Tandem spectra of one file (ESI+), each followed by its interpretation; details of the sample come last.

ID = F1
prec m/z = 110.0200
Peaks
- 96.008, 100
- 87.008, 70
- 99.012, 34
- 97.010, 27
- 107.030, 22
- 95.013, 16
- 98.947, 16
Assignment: Reads as magnesium adduct ion (MgC2H7O2Na+). A better scan would help confirm this. (p = 0.66). RT = 3.0 min

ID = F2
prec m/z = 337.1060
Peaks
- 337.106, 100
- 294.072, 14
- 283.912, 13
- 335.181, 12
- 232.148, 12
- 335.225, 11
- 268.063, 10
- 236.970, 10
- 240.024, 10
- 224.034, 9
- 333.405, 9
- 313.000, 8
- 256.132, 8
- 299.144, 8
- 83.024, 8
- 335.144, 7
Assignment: Ion formula probably C20H17O5+. A better scan would help confirm this. RT = 3.8 min

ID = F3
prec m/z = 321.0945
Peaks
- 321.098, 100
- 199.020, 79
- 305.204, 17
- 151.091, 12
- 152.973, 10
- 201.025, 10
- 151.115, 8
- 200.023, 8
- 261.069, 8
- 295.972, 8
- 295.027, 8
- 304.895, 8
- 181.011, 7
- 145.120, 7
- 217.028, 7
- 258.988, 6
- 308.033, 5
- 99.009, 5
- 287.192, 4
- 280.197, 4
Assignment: Ion formula probably C14H18NaO7+. A better scan would help confirm this. RT = 4.2 min

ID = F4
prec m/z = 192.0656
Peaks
- 146.060, 100 C9H8NO+ (loss of CH2O2)
- 192.065, 59 C10H10NO3+ (precursor)
- 174.055, 43 C10H8NO2+ (loss of H2O)
- 147.065, 13
- 128.050, 6 C9H6N+ (loss of CH2O2 + H2O)
- 175.057, 6
Assignment: Tentatively (2-oxo-2,3-dihydro-1H-indol-3-yl)acetic acid, O=C(O)CC1C(O)=Nc2ccccc21 or a related isomer (C10H9NO3, [M+H]+). (p = 0.69). RT = 3.4 min.
Ranked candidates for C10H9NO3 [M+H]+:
  0.39 (2-oxo-2,3-dihydro-1H-indol-3-yl)acetic acid, O=C(O)CC1C(O)=Nc2ccccc21
  0.03 4-hydroxy-1,2-dihydroquinoline-2-carboxylic acid, O=C(O)C1C=C(O)c2ccccc2N1
  0.58 other

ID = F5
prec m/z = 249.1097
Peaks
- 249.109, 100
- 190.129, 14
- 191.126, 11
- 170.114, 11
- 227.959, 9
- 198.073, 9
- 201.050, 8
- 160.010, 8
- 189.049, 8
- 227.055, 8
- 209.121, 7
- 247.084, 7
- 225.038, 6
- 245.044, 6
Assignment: Ion formula probably C12H18NaO4+. Another ion of the same compound would help confirm this. RT = 3.6 min

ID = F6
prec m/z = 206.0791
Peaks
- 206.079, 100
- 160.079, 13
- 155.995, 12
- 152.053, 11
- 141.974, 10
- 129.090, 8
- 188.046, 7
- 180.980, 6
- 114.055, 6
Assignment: Ion formula probably C9H13NNaO3+. A better scan would help confirm this. RT = 3.4 min

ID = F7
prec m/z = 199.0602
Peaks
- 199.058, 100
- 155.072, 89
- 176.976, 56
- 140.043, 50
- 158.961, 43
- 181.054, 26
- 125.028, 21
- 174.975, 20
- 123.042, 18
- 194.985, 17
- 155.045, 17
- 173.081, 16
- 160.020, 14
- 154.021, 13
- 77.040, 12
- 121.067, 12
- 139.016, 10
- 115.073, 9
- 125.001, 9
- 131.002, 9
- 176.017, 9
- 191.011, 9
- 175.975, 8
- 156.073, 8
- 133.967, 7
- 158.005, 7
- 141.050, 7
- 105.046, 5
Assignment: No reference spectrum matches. No confident formula. RT = 3.3 min

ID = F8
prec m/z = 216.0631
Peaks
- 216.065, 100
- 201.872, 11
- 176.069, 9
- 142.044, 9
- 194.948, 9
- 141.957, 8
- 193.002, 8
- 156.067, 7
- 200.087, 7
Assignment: Ion formula C10H11NNaO3+; adduct and structure open. Another ion of the same compound would help confirm this. RT = 3.0 min

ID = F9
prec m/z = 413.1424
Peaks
- 162.041, 100
- 136.062, 88
- 281.098, 86
- 236.098, 14 C6H14N5O5+ (loss of C9H7NO3)
- 119.033, 14
- 376.971, 12
- 120.085, 10
- 222.040, 10
- 115.073, 8
- 301.026, 8
- 147.043, 7 C9H7O2+
- 210.053, 7
- 282.076, 7
- 91.933, 7
- 272.930, 7
- 290.058, 7
- 320.393, 7
- 320.935, 6
- 329.078, 6
- 395.012, 6
- 341.968, 6
- 347.004, 6
- 282.098, 5
- 293.000, 5
- 180.032, 4
- 241.141, 4 C9H17N6O2+ (loss of C6H4O6)
- 308.017, 4
- 390.055, 4
Assignment: Likely N6-Threonylcarbamoyladenosine, CC(O)C(NC(=O)Nc1ncnc2c1ncn2C1OC(CO)C(O)C1O)C(=O)O or a close isomer (C15H20N6O8, [M+H]+). Likely class: Purine nucleosides. (p = 0.88). RT = 3.2 min.
Ranked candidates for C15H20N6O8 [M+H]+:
  0.36 N6-Threonylcarbamoyladenosine, CC(O)C(NC(=O)Nc1ncnc2c1ncn2C1OC(CO)C(O)C1O)C(=O)O
  0.64 other

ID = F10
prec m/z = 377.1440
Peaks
- 377.146, 100 C17H21N4O6+ (precursor)
- 243.086, 52
- 216.076, 10 C11H10N3O2+ (loss of C6H11NO4)
- 172.086, 9 C10H10N3+
- 162.069, 4
- 193.046, 4 C5H9N2O6+ (loss of C12H12N2)
- 173.084, 4
- 199.130, 4
- 276.077, 4 C16H10N3O2+ (loss of CH11NO4)
- 366.805, 4
- 277.020, 3
- 197.118, 3 C11H17O3+ (loss of C6H4N4O3)
- 267.079, 3
- 245.083, 3
- 190.105, 3
- 220.068, 3
- 240.909, 3
- 244.088, 3
- 111.067, 3 C4H7N4+
- 198.072, 3 C4H12N3O6+ (loss of C13H9N)
- 270.993, 3
- 311.362, 3
- 347.044, 3
- 197.851, 3
- 206.076, 3
- 353.055, 3
- 128.064, 3
- 144.992, 3
Assignment: Tentatively Riboflavin, Cc1cc2nc3c(=O)[nH]c(=O)nc-3n(CC(O)C(O)C(O)CO)c2cc1C (C17H20N4O6, [M+H]+). (p = 0.57). RT = 3.5 min.
Ranked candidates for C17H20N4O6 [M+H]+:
  0.57 Riboflavin, Cc1cc2nc3c(=O)[nH]c(=O)nc-3n(CC(O)C(O)C(O)CO)c2cc1C
  0.05 Cc1ccc2c(nc3c(=O)[nH]c(=O)nc-3n2CC(O)C(O)C(O)CO)c1C
  0.38 other

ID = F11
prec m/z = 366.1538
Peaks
- 190.123, 100 C12H16NO+ (loss of C6H8O6)
- 366.151, 31 C18H24NO7+ (precursor)
- 275.897, 12
- 206.118, 11 C12H16NO2+ (loss of C6H8O5)
- 175.103, 10
- 162.077, 10 C6H12NO4+
- 185.082, 9 C9H13O4+ (loss of C9H11NO3)
- 268.134, 9 C17H18NO2+ (loss of CH6O5)
- 125.023, 9 C6H5O3+
- 232.142, 9
- 304.979, 9
- 148.117, 8
- 194.082, 8 C10H12NO3+ (loss of C8H12O4)
- 209.031, 8
- 160.075, 8
- 268.894, 8
- 184.108, 7
- 144.870, 6
- 223.024, 6 C10H7O6+ (loss of C8H17NO)
- 238.042, 6
- 120.084, 6
- 146.057, 6
- 302.989, 6
- 176.103, 5
- 189.893, 5
- 160.113, 5 C11H14N+
- 174.064, 5
- 326.034, 5
Assignment: Ion formula probably C18H24NO7+. A better scan would help confirm this. (p = 0.70). RT = 3.1 min

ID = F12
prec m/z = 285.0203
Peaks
- 156.011, 100 C6H6NO2S+ (loss of C4H4ClN3)
- 285.019, 68 C10H10ClN4O2S+ (precursor)
- 108.046, 8 C6H6NO+ (loss of C4H4ClN3OS)
- 157.013, 7
- 92.050, 6 C6H6N+ (loss of C4H4ClN3O2S)
- 130.016, 4
- 131.006, 4
Assignment: Tentatively Sulfachloropyridazine, Nc1ccc(S(=O)(=O)Nc2ccc(Cl)nn2)cc1 (C10H9ClN4O2S, [M+H]+). A better scan would help confirm this. (p = 0.53). RT = 3.8 min.
Ranked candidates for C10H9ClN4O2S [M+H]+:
  0.53 Sulfachloropyridazine, Nc1ccc(S(=O)(=O)Nc2ccc(Cl)nn2)cc1
  0.31 Sulfaclozine, Nc1ccc(S(=O)(=O)Nc2cncc(Cl)n2)cc1
  0.16 other

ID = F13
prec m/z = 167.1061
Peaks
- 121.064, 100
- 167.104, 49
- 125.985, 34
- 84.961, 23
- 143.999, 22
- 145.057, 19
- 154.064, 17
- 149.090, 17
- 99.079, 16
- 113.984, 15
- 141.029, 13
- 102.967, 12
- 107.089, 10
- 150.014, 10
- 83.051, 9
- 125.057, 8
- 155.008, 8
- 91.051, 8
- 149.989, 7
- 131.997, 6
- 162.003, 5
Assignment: Ion formula probably C10H15O2+. A better scan would help confirm this. Some main peaks are unassigned, so the spectrum may be mixed. RT = 3.6 min

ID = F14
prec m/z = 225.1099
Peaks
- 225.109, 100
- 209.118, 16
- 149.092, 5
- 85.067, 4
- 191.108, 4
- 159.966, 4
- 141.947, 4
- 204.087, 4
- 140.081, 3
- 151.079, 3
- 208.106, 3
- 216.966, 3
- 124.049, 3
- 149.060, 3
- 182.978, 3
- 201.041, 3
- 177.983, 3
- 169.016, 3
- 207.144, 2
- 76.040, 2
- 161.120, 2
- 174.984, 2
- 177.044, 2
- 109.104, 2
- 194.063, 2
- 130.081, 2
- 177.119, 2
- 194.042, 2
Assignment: Ion formula probably C10H18NaO4+. Another ion of the same compound would help confirm this. RT = 3.6 min

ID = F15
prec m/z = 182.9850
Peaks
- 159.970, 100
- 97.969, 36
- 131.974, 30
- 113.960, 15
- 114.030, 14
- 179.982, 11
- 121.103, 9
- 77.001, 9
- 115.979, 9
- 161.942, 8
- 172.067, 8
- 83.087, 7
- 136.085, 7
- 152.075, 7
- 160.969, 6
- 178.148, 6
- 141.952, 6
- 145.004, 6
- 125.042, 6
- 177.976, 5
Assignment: Likely inorganic or metal-containing ion. (p = 0.80). RT = 3.5 min

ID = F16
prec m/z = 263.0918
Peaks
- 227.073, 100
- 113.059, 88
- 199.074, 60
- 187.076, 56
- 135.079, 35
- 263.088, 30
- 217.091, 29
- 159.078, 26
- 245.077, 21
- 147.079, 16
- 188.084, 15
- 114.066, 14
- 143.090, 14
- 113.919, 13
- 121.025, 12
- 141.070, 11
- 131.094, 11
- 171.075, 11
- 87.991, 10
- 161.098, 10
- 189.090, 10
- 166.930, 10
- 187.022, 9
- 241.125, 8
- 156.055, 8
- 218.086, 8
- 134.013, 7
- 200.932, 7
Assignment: Ion formula probably C14H15O5+. A better scan would help confirm this. RT = 4.2 min

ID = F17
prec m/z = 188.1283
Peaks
- 76.040, 100 C2H6NO2+ (loss of C7H12O)
- 188.129, 69 C9H18NO3+ (precursor)
- 113.097, 35 C7H13O+ (loss of C2H5NO2)
- 95.084, 19
- 181.953, 14
- 163.943, 10
- 85.103, 9 C6H13+ (loss of C3H5NO3)
- 129.053, 7
- 164.121, 7
- 136.952, 6
- 142.120, 6
- 171.035, 5
- 146.949, 5
- 113.963, 5
- 159.965, 5
- 117.940, 4
- 168.957, 4
- 173.937, 4
- 125.962, 4
Assignment: Ion formula probably C9H18NO3+. The call may need more than this one scan. (p = 0.64). RT = 4.3 min

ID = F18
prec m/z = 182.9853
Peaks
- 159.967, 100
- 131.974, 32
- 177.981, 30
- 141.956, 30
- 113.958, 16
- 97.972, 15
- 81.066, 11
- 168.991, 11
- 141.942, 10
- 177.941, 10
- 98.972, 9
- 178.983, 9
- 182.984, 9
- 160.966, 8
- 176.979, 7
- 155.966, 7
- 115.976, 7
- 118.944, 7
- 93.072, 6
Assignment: Likely inorganic or metal-containing ion. (p = 0.80). RT = 4.0 min

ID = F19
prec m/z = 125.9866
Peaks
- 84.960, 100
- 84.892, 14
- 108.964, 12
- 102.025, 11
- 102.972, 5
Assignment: Likely inorganic or metal-containing ion. A better scan would help confirm this. (p = 0.63). RT = 4.0 min

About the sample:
Species: Mus musculus
Instrument: maXis
Treatment: saline, Streptococcus
Material: urine
Title: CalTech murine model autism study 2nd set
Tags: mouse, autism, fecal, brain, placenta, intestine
